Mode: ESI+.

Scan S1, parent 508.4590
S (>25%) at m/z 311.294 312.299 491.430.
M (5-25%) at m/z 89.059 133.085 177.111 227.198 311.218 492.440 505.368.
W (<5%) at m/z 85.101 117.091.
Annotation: Ion C28H62NO6+, likely [M+NH4]+ of C28H58O6; structure open. Much of the strong signal is not assigned to this ion. RT 513 s.

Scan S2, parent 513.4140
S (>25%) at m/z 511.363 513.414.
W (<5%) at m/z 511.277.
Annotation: Ion formula probably C28H58NaO6+. Another ion of the same compound would help confirm this. RT 513 s.

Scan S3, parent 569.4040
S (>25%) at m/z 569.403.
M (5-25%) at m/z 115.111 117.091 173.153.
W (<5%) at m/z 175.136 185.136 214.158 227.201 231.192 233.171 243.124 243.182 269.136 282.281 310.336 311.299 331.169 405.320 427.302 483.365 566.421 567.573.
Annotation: Ion formula probably C30H58NaO8+. This scan alone may not settle the call. RT 513 s.

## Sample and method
Source: Homo sapiens
MS platform: maXis impact HD
Method: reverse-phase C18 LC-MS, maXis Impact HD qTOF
Extract: 90% ethanol-water
Material: stool (fecal swab)
Title: American Gut Phase 1 - Metabolomics
Keywords: human, stool, fecal, metabolome
